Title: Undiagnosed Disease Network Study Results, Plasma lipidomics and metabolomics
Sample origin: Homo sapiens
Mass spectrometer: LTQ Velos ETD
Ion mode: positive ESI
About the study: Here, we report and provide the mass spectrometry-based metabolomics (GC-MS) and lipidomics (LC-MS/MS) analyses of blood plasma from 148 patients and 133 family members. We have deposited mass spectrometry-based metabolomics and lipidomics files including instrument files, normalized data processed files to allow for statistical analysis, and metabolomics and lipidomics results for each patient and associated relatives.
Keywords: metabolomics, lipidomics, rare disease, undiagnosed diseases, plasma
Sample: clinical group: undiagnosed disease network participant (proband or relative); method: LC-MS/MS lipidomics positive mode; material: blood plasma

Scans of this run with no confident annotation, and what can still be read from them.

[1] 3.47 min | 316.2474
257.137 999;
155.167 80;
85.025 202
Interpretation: Ion formula C17H34NO4+; adduct and structure open. A better scan would help confirm this. Much of the strong signal is not assigned to this ion.

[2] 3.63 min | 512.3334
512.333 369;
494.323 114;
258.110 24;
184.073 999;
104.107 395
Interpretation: A weak lead: LPC 16:0;O, C24H50NO8P, [M+H]+.
Peak assignments: m/z 104.107 C5H14NO+ | m/z 184.073 C5H15NO4P+ | m/z 494.323 C24H49NO7P+ | m/z 512.333 C24H51NO8P+ (precursor)

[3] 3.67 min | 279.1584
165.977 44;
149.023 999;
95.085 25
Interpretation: Likely formula C16H22O4 ([M+H]+, ion C16H23O4+). Likely class: Benzene and substituted derivatives.
Peak assignments: m/z 149.023 C8H5O3+
Chance of each structure for C16H22O4 [M+H]+: 0.32 Dibutyl phthalate, CCCCOC(=O)c1ccccc1C(=O)OCCCC | 0.08 Diisobutyl phthalate, CC(C)COC(=O)c1ccccc1C(=O)OCC(C)C | 0.05 Octyl hydrogen phthalate, CCCCCCCCOC(=O)c1ccccc1C(=O)O | 0.55 other

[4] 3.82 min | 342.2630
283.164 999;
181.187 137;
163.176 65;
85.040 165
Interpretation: Ion formula probably C19H36NO4+. A better scan would help confirm this. Much of the strong signal is not assigned to this ion.

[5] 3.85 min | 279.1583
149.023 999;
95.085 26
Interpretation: Likely formula C16H22O4 ([M+H]+, ion C16H23O4+). Likely class: Benzene and substituted derivatives.
Peak assignments: m/z 149.023 C8H5O3+
Chance of each structure for C16H22O4 [M+H]+: 0.30 Dibutyl phthalate, CCCCOC(=O)c1ccccc1C(=O)OCCCC | 0.06 Octyl hydrogen phthalate, CCCCCCCCOC(=O)c1ccccc1C(=O)O | 0.05 Diisobutyl phthalate, CC(C)COC(=O)c1ccccc1C(=O)OCC(C)C | 0.59 other

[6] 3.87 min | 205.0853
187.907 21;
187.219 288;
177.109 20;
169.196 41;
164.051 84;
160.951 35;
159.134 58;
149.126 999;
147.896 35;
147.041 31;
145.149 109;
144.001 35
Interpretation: Ion formula C12H13O3+; adduct and structure open. A better scan would help confirm this. Much of the strong signal is not assigned to this ion.

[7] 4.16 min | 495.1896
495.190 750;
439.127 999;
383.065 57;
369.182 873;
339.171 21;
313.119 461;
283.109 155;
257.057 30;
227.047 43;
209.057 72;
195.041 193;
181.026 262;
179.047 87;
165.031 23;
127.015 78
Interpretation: Precursor loses C4H8 to 439.127. Ranked ion formulas (unconfirmed): C21H37O9P2+ (100% of fragment height). The first would be C21H36O9P2 as [M+H]+. Assuming C21H37O9P2+: main product ions: 439.127 C17H29O9P2+, 383.065 C13H21O9P2+, 369.182 C19H30O5P+, 313.119 C15H22O5P+, 283.109 C14H20O4P+, 227.047 C10H12O4P+, 209.057 C7H14O5P+, 195.041 C6H12O5P+, 181.026 C5H10O5P+, 179.047 C6H12O4P+, 127.015 C2H8O4P+.

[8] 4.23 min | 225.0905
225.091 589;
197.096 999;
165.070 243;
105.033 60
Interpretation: [M+H-H2O]+ of C15H14O3; best candidate, uncertain: methyl 2-hydroxy-2,2-diphenylacetate, COC(=O)C(O)(c1ccccc1)c1ccccc1.
Peak assignments: m/z 105.033 C7H5O+ | m/z 165.070 C13H9+ | m/z 197.096 C14H13O+ | m/z 225.091 C15H13O2+ (precursor)
Chance of each structure for C15H14O3 [M+H-H2O]+: 0.69 methyl 2-hydroxy-2,2-diphenylacetate, COC(=O)C(O)(c1ccccc1)c1ccccc1 | 0.31 other
